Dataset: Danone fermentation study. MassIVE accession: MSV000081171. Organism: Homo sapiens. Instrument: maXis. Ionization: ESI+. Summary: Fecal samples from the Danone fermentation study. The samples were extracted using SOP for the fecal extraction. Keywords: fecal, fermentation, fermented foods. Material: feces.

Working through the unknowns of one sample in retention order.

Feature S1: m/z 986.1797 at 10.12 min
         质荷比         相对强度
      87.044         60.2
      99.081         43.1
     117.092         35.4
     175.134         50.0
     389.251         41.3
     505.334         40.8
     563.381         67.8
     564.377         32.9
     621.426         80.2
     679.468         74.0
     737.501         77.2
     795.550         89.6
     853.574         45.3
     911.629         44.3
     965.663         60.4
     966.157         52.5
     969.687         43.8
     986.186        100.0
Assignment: By mass alone: 99.081 C6H11O+, 87.044 C4H7O2+.

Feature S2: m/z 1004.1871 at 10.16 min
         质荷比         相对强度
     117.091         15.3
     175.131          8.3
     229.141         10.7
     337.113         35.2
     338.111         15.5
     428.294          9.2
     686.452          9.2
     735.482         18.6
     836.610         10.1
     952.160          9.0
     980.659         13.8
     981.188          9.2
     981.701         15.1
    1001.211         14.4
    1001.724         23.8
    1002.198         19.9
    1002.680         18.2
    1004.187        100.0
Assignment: By mass alone: 117.091 C6H13O2+.

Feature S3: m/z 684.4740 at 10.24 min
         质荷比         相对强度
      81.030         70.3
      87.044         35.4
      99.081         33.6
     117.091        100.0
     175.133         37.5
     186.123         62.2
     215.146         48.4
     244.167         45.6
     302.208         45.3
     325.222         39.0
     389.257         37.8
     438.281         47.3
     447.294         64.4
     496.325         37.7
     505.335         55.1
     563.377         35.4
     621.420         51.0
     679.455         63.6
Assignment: By mass alone: 117.091 C6H13O2+, 87.044 C4H7O2+.

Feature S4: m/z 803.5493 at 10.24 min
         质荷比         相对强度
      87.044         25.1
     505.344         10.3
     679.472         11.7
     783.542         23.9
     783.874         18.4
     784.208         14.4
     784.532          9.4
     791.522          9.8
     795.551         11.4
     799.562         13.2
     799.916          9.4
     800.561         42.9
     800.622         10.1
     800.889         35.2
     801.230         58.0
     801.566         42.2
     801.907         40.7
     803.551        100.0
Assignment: Losses from the precursor: HF to 783.542. By mass alone: 87.044 C4H7O2+.

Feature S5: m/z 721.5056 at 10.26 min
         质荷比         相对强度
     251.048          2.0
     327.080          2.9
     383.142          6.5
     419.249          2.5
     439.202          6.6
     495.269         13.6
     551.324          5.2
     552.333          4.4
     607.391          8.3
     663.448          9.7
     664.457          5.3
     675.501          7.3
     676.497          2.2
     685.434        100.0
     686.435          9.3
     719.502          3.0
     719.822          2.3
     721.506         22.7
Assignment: Tentative composition C44H70N2O4P+. Another ion of the same compound would help confirm this. Some main peaks are unassigned, so the spectrum may be mixed.

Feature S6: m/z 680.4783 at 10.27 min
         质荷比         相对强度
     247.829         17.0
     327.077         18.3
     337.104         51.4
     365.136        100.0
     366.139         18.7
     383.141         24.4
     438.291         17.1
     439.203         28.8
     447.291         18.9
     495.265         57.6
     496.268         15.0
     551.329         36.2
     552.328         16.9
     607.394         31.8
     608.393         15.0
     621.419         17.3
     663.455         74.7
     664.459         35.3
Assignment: Tentative composition C42H67NO4P+. This scan alone may not settle the call.

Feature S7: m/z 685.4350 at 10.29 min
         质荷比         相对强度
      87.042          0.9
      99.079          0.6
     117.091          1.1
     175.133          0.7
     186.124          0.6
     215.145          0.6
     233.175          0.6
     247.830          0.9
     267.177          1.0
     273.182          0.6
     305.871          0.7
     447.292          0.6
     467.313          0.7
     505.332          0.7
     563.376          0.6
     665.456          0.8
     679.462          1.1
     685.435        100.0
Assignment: Tentative composition C42H63NaO4P+. Another ion of the same compound would help confirm this.

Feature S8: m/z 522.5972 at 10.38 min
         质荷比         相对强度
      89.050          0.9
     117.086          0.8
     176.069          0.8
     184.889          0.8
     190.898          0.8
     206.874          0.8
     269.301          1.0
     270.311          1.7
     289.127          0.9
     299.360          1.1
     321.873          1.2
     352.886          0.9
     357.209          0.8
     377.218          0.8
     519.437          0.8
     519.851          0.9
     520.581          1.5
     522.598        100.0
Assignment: Tentative composition C36H76N+.

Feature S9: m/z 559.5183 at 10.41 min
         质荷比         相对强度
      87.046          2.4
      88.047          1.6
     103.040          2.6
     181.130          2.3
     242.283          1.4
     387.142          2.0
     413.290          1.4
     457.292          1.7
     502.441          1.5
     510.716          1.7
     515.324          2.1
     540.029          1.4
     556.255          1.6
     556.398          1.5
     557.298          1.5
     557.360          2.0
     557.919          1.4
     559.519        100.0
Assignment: Tentative composition C34H68N2NaO2+. Another ion of the same compound would help confirm this.

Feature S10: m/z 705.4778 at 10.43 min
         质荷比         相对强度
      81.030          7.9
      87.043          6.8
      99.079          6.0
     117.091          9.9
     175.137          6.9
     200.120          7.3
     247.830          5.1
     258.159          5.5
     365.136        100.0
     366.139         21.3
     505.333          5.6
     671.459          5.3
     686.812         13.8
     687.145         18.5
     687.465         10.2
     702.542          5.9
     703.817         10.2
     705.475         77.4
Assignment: Losses from the precursor: H2O to 687.465. By mass alone: 117.091 C6H13O2+.

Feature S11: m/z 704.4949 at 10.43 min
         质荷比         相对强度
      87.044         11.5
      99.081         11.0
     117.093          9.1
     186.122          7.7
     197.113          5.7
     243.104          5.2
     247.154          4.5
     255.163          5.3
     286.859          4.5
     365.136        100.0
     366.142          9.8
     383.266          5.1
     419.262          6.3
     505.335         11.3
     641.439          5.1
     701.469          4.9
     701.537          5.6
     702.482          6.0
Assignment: By mass alone: 99.081 C6H11O+, 87.044 C4H7O2+.

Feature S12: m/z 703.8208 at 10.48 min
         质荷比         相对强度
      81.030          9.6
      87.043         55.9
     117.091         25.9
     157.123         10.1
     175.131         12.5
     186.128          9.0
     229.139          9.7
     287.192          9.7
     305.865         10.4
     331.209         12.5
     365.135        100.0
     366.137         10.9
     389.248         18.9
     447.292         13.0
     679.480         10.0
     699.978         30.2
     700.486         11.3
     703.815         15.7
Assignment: By mass alone: 117.091 C6H13O2+, 87.043 C4H7O2+.

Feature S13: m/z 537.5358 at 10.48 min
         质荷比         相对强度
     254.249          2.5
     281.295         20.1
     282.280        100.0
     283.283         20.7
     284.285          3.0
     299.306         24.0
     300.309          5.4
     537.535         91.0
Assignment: Ion formula C34H69N2O2+; adduct and structure open. This scan alone may not settle the call.

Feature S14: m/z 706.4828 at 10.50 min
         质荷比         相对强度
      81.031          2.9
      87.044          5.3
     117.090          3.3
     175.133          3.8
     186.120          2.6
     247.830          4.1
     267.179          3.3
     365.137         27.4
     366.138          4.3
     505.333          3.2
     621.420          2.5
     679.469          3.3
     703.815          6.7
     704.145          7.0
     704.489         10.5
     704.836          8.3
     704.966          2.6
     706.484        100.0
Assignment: Losses from the precursor: HCN to 679.469. By mass alone: 87.044 C4H7O2+.

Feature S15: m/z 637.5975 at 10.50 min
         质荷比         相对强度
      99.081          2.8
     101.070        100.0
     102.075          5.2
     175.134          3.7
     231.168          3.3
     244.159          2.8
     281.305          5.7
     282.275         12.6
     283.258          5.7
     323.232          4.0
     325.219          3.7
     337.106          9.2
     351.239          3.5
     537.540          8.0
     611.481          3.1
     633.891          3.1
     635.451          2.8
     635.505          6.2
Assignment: Reads as inorganic or metal-containing ion. This scan alone may not settle the call. (p = 0.67)

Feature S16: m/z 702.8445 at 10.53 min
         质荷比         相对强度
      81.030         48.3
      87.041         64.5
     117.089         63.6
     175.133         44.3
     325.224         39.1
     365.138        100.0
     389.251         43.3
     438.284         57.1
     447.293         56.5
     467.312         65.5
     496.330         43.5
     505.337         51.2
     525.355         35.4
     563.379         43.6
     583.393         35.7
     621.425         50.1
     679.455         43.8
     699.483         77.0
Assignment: Not annotated.

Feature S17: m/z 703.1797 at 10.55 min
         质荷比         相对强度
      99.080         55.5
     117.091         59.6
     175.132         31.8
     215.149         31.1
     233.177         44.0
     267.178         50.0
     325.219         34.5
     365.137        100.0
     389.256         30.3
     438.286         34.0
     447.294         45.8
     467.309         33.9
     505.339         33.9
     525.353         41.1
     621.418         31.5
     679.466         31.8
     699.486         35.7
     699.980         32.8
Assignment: By mass alone: 117.091 C6H13O2+, 99.080 C6H11O+.

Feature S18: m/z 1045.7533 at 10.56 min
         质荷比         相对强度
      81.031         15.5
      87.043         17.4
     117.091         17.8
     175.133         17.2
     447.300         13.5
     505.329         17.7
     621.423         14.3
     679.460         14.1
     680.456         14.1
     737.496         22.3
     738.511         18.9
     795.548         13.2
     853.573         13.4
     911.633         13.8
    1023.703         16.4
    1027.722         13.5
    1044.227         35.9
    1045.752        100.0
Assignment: By mass alone: 117.091 C6H13O2+.

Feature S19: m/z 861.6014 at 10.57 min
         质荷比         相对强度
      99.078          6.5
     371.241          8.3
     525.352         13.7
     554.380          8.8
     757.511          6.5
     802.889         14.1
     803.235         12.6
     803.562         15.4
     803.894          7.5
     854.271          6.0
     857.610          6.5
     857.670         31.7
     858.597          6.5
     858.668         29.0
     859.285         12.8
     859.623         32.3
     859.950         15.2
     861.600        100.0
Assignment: Unknown.

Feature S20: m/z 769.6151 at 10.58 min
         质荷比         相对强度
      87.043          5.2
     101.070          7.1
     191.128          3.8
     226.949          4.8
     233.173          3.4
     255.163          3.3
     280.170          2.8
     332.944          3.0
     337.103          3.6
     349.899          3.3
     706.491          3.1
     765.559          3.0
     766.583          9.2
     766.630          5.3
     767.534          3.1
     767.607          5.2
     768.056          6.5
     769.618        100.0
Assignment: By mass alone: 101.070 C4H9N2O+.

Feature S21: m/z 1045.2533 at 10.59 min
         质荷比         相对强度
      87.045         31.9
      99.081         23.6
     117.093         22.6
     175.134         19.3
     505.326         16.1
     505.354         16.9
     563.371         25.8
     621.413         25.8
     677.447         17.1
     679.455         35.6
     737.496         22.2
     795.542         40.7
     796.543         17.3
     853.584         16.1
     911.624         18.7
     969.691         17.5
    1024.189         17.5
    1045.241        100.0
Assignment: By mass alone: 99.081 C6H11O+, 87.045 C4H7O2+.

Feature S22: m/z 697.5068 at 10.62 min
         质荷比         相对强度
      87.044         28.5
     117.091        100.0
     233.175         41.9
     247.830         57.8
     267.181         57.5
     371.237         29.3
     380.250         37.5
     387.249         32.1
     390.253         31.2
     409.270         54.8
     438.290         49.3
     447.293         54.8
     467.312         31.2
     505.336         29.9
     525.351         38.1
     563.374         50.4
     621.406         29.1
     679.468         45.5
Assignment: By mass alone: 117.091 C6H13O2+, 87.044 C4H7O2+.

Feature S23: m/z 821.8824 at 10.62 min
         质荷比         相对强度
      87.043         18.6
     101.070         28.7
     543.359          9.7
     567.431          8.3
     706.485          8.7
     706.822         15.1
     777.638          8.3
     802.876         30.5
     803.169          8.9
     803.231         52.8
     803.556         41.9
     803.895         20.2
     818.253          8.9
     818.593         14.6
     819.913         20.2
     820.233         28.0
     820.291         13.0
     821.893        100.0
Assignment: By mass alone: 101.070 C4H9N2O+, 87.043 C4H7O2+.

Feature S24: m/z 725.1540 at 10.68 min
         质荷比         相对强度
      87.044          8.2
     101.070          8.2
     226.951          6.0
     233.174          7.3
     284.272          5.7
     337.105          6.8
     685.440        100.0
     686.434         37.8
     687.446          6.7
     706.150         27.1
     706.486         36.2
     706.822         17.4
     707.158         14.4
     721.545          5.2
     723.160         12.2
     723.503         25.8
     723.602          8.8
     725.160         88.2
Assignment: By mass alone: 101.070 C4H9N2O+, 87.044 C4H7O2+.

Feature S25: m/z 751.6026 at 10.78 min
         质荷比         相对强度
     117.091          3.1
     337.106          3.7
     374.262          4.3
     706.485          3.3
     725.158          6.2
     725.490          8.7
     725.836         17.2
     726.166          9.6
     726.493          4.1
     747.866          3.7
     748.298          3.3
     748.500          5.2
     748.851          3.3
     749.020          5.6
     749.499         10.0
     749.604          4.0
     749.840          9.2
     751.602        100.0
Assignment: By mass alone: 117.091 C6H13O2+.
